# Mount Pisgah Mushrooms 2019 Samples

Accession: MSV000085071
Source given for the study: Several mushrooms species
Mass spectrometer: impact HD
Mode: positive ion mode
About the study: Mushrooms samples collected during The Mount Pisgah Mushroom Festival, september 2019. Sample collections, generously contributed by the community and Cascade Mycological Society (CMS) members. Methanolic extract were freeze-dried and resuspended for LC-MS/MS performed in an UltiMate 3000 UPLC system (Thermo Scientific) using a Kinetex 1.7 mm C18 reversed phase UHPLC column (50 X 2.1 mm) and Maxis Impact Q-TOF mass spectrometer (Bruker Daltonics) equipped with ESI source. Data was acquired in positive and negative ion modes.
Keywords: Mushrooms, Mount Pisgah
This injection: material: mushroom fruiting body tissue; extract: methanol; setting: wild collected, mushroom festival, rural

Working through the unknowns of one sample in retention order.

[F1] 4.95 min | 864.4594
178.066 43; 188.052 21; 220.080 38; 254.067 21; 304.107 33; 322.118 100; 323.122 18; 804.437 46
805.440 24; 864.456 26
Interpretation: Precursor loses C2H4O2 to 804.437.

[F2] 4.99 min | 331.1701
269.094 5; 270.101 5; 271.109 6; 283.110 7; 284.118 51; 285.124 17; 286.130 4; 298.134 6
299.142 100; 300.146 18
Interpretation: Ion formula probably C23H23O2+.
Peak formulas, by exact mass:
283.110: C21H15O+ loss of C2H8O
284.118: C21H16O+•
299.142: C22H19O+ loss of CH4O

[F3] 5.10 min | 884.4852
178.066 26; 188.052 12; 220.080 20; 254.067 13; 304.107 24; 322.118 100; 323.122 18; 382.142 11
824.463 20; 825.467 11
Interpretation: Precursor loses C2H4O2 to 824.463.

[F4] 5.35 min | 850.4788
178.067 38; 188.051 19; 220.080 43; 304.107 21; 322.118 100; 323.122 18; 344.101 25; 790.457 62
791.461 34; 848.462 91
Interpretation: Precursor loses C2H4O2 to 790.457.

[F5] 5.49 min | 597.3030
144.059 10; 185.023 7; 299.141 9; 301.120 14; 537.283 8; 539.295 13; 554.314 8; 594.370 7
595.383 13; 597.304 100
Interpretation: Precursor loses C2H4O2 to 537.283.

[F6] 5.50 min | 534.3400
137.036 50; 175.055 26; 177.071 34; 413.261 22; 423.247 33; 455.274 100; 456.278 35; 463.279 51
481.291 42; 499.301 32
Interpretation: Precursor loses H2O + NH3 to 499.301.

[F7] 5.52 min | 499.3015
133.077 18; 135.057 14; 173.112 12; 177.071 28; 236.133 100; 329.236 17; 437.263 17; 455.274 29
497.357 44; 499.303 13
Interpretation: No confident match or formula.

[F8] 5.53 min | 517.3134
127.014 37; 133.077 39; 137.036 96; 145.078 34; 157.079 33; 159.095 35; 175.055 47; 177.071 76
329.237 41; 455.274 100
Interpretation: Unassigned.

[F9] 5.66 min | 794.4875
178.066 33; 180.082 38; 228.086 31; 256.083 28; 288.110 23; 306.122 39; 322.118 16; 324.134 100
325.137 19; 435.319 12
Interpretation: No confident match or formula.

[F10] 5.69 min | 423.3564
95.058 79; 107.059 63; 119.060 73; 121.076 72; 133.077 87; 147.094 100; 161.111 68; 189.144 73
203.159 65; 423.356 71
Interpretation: Low-mass fragments fit 121.076 C7H9N2+, 119.060 C7H7N2+.

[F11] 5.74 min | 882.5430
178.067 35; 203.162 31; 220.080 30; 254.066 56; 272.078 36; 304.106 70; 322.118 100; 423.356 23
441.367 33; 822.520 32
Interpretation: Precursor loses C2H4O2 to 822.520.

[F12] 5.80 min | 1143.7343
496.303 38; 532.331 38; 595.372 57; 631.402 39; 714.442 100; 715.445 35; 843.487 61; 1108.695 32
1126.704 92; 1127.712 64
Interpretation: Precursor loses NH3 to 1126.704, H2O + NH3 to 1108.695.

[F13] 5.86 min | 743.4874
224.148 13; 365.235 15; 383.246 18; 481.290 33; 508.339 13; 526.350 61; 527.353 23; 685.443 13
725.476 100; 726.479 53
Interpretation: Ion formula probably C40H72O10P+. Another ion of the same compound would help confirm this.

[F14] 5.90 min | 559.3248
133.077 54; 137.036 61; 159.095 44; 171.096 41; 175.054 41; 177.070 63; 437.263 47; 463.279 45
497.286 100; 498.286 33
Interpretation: Unknown.

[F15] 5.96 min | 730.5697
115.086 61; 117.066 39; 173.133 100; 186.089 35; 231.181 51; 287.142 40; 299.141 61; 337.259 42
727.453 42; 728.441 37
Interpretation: Low-mass fragments fit 173.133 C13H17+, 117.066 C4H9N2O2+, 115.086 C5H11N2O+.
